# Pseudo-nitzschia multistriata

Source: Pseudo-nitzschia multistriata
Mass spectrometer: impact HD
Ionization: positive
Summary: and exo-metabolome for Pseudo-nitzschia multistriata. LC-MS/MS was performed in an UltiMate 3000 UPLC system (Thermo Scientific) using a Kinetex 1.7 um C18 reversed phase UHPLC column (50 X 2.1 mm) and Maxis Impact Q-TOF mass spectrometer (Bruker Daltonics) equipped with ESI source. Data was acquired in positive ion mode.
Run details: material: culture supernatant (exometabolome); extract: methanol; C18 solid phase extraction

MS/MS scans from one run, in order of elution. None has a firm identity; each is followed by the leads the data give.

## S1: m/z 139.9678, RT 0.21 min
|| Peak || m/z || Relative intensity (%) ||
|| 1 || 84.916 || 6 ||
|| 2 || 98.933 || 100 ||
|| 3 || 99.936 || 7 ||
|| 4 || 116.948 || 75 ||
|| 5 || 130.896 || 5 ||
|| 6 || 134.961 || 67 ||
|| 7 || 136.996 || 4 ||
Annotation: Likely inorganic or metal-containing ion. Confidence 0.80.

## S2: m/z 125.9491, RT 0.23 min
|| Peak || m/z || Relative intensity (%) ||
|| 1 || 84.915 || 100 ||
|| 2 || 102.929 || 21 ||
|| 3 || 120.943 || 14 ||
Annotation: Likely inorganic or metal-containing ion. Confidence 0.80.

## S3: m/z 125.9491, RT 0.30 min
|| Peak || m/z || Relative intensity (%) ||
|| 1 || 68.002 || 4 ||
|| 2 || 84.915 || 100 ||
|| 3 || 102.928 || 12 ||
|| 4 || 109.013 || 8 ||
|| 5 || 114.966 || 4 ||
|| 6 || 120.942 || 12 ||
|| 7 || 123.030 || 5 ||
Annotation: Likely inorganic or metal-containing ion. Confidence 0.80.

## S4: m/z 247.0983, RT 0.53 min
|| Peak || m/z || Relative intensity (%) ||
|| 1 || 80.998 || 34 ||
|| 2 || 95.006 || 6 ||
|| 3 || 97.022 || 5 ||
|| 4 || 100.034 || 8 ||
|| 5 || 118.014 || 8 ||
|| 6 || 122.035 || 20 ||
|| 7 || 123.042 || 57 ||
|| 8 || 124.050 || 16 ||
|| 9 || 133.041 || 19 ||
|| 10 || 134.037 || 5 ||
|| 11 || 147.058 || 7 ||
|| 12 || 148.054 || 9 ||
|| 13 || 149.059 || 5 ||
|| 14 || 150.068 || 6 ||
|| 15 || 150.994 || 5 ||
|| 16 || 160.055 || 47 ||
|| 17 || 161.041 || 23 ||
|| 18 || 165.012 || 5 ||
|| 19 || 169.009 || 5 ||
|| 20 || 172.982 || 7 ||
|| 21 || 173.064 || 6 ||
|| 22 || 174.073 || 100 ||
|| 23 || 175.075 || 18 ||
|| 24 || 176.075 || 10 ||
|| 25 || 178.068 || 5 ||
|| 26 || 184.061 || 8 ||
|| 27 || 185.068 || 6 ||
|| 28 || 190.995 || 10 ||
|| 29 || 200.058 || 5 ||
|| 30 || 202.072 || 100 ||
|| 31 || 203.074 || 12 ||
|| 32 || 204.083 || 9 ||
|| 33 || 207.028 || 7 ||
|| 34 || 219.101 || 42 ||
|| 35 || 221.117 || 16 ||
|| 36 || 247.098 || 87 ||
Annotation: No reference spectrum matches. No confident formula. Fragments with one fitting formula: 124.050 C5H6N3O+.

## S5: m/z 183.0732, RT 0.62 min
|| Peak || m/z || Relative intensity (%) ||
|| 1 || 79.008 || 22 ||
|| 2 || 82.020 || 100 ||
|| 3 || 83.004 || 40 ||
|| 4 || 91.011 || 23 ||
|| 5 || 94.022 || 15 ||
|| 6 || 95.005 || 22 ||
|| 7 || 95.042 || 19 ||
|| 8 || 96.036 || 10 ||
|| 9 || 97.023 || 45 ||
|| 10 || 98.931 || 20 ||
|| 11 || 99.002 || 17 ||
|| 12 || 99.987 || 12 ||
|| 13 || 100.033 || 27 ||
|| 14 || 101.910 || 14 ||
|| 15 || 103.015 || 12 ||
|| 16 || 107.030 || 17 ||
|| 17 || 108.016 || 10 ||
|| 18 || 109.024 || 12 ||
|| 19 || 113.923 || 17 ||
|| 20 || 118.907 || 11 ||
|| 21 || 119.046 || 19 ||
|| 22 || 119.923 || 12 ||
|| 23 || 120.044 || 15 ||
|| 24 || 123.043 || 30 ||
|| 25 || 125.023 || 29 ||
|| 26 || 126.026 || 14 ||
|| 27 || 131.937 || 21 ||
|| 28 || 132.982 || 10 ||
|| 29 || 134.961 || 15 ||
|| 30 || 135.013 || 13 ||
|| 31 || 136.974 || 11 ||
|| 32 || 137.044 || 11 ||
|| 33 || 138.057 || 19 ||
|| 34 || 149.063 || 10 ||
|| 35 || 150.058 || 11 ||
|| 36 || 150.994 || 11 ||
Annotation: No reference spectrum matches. No confident formula.

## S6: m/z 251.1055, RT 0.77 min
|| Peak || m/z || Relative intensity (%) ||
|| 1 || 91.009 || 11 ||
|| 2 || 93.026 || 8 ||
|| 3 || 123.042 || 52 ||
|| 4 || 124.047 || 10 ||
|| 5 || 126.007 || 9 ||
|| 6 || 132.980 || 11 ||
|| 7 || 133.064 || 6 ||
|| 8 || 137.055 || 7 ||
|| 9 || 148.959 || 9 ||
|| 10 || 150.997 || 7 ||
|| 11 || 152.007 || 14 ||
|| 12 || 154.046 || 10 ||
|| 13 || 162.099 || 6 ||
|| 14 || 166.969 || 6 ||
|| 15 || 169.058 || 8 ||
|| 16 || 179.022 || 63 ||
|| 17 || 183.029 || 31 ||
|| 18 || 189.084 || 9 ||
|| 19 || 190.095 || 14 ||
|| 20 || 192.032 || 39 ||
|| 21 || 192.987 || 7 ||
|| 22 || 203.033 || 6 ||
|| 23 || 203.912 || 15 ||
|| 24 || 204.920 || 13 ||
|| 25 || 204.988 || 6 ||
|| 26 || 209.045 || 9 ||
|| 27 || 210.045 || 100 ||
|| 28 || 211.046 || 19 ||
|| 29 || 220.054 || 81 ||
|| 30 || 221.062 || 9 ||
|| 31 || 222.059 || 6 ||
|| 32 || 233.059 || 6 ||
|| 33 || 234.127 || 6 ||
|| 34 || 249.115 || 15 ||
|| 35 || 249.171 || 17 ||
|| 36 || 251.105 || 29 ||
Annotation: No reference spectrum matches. No confident formula. Mass differences fit C3H9N to 192.032.

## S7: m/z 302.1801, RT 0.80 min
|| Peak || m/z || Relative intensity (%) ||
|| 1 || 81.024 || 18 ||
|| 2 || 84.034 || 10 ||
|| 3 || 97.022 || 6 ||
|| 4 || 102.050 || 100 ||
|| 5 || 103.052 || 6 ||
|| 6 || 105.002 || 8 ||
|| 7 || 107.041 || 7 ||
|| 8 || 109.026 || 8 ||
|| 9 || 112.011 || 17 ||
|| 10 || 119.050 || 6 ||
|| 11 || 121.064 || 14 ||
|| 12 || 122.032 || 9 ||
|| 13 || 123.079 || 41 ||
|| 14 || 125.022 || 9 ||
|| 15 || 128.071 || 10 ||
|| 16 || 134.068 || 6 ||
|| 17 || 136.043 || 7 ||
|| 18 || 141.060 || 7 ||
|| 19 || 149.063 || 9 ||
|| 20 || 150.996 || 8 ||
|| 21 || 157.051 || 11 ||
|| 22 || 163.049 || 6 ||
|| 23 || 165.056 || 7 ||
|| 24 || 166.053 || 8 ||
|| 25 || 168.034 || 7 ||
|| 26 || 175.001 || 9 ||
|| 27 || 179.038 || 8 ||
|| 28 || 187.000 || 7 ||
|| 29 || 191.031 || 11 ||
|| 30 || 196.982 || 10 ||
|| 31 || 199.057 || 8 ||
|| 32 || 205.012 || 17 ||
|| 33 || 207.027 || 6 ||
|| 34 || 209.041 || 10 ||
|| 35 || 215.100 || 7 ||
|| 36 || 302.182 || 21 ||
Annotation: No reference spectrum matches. No confident formula. Fragments with one fitting formula: 128.071 C6H10NO2+.

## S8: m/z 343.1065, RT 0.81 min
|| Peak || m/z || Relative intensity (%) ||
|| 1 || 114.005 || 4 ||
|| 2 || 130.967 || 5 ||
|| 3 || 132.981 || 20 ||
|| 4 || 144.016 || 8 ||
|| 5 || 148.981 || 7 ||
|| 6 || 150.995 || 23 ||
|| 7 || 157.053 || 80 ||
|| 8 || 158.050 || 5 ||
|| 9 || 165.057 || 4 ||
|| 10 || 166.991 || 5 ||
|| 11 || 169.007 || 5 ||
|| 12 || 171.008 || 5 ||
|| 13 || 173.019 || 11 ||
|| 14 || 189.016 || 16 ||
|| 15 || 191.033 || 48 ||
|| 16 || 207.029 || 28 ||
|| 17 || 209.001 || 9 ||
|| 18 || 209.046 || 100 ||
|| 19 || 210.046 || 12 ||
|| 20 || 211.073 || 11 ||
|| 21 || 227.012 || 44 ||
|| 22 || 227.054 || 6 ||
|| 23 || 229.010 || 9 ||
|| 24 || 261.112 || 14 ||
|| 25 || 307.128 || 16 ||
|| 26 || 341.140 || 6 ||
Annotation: Likely metal adduct ion. Confidence 0.52.

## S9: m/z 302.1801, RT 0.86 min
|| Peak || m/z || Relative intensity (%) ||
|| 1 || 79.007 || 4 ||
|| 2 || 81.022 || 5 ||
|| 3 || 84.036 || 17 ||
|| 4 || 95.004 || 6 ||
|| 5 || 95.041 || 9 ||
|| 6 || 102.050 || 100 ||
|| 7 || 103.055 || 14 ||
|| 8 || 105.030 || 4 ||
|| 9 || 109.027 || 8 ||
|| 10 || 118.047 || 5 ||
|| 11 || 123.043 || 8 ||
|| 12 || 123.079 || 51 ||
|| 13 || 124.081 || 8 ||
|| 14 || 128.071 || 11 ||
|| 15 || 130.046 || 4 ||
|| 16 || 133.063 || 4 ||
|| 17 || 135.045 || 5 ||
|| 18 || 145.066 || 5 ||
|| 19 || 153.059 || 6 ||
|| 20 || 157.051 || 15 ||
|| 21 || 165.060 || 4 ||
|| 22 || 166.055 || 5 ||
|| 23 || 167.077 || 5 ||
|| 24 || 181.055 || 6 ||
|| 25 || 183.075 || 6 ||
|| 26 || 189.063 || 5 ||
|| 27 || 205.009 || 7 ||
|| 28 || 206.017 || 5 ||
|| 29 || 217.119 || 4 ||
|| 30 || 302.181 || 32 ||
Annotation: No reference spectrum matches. No confident formula. Fragments with one fitting formula: 128.071 C6H10NO2+.

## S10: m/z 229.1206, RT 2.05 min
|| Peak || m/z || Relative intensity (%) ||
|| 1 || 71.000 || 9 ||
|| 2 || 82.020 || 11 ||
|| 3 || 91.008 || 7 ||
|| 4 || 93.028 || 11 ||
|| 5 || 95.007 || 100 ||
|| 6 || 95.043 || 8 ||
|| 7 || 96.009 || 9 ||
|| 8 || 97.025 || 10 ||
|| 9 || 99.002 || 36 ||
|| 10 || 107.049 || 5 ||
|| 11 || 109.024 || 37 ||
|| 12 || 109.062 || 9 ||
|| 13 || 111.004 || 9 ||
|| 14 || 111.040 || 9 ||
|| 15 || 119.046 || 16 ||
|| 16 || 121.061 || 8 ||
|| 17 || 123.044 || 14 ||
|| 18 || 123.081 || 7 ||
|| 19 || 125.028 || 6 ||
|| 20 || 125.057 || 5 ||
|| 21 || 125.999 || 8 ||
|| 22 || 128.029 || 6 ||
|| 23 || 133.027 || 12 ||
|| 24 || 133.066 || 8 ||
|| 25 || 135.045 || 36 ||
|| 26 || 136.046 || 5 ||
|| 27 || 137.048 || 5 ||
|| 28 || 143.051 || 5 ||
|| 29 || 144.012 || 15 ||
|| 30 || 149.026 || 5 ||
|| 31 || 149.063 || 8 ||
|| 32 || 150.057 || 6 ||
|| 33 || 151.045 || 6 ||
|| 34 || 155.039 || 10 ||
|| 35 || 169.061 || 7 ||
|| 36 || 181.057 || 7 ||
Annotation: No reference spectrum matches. No confident formula. Fragments with one fitting formula: 169.061 C7H9N2O3+, 123.081 C8H11O+, 123.044 C7H7O2+.

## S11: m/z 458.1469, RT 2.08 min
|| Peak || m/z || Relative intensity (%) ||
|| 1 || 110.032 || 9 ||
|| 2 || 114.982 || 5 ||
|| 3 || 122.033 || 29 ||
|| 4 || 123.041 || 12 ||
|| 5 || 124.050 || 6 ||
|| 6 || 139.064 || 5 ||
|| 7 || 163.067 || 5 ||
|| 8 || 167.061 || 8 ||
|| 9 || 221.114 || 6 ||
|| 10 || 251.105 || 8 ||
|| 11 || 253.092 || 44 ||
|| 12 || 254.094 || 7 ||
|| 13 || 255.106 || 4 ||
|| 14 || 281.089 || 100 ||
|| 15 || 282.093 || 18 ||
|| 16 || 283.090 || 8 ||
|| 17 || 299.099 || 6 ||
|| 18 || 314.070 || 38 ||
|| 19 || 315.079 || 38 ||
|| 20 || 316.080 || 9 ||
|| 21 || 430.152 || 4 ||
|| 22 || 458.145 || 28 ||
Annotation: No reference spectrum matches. No confident formula. Fragments with one fitting formula: 167.061 C11H7N2+, 124.050 C5H6N3O+.

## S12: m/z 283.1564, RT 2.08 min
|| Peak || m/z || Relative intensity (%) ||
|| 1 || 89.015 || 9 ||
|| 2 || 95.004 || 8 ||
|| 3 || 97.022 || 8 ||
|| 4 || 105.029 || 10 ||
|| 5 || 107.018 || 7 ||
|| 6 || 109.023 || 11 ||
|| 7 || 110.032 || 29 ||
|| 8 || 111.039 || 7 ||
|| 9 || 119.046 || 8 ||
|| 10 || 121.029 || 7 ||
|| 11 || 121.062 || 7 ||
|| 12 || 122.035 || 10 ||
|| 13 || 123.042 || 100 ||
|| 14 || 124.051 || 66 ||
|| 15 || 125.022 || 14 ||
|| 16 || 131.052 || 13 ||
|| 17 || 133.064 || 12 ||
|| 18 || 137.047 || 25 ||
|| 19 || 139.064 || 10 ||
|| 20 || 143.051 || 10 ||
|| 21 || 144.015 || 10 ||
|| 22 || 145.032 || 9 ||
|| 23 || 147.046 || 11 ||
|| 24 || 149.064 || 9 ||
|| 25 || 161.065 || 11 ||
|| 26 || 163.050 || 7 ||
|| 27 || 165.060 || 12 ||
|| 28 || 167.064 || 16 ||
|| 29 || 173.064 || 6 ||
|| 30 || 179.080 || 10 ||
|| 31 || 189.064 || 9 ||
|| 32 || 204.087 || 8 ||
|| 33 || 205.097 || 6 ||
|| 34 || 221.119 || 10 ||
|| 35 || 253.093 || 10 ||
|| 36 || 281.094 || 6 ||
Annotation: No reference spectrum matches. No confident formula. Fragments with one fitting formula: 124.051 C5H6N3O+, 122.035 C5H4N3O+.

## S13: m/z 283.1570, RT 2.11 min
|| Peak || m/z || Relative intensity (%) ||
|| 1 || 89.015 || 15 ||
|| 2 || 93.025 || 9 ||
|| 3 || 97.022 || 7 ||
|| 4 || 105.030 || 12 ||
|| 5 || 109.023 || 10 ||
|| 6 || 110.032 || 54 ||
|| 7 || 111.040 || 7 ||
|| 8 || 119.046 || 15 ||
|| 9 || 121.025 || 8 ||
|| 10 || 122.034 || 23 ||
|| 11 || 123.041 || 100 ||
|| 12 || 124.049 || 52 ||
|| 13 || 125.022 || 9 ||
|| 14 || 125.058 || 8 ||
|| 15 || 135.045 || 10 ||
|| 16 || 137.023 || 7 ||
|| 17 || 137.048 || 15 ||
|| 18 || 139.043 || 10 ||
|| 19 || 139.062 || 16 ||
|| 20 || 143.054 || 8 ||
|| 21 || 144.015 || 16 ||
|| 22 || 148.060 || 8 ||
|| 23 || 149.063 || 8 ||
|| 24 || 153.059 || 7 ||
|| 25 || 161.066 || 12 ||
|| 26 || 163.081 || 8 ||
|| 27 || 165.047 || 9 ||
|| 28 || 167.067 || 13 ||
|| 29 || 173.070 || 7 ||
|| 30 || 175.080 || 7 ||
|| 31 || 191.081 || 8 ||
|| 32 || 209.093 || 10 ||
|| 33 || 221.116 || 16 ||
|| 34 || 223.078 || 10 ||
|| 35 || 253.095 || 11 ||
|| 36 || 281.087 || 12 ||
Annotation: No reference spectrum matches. No confident formula. Fragments with one fitting formula: 122.034 C5H4N3O+.

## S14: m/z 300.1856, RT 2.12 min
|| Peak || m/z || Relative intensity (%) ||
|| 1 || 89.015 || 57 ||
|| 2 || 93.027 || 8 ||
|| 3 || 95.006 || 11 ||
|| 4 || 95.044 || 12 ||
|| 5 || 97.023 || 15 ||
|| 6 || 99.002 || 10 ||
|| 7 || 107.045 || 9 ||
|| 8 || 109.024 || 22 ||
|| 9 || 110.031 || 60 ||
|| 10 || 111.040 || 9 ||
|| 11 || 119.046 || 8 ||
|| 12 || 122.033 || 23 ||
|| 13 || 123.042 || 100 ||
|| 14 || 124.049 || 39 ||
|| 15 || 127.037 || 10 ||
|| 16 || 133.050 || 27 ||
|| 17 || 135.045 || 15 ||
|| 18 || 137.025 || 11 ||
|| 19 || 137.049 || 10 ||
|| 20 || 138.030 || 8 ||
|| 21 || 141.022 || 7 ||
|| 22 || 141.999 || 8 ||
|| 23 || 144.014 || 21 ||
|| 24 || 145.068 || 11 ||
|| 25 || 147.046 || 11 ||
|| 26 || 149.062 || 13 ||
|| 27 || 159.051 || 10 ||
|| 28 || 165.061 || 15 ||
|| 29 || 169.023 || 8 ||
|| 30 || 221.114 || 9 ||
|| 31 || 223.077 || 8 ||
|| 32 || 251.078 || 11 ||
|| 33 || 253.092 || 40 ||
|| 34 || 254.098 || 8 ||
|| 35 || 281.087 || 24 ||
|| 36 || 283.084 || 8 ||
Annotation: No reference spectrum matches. No confident formula.

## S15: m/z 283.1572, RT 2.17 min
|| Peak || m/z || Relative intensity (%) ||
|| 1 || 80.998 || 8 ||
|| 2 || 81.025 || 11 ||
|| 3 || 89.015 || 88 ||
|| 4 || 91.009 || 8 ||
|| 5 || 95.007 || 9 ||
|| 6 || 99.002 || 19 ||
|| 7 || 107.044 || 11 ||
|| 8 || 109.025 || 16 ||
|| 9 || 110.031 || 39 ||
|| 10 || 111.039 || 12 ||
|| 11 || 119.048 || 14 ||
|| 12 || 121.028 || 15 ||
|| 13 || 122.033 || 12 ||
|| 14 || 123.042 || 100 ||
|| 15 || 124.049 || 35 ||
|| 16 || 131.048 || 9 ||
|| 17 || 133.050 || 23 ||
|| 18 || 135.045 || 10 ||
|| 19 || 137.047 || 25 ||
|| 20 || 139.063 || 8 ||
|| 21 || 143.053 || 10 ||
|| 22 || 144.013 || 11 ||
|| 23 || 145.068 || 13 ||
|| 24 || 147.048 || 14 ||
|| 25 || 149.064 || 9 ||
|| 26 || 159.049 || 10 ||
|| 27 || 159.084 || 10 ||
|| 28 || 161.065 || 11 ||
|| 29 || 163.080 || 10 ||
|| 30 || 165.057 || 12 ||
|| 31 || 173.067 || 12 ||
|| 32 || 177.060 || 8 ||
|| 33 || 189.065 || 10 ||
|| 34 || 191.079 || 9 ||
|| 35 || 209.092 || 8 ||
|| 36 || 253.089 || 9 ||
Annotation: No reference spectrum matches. No confident formula.

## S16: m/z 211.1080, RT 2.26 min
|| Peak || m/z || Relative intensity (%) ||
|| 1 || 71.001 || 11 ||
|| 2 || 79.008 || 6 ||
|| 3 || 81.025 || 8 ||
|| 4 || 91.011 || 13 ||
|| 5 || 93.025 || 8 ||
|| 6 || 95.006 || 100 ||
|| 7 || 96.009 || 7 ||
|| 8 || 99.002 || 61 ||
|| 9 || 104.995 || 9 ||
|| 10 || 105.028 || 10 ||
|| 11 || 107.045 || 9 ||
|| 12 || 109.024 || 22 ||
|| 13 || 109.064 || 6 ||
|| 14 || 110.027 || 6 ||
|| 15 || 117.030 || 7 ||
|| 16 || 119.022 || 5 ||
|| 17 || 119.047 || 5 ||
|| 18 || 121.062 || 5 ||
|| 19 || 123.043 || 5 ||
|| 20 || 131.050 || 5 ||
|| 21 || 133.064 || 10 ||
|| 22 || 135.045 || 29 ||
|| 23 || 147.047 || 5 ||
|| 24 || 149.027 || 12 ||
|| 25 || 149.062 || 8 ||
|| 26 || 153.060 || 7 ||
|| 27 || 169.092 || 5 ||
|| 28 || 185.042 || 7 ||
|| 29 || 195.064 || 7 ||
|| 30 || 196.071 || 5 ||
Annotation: Ion formula probably C10H15N2O3+. The call may need more than this one scan. Much of the strong signal is not assigned to this ion.
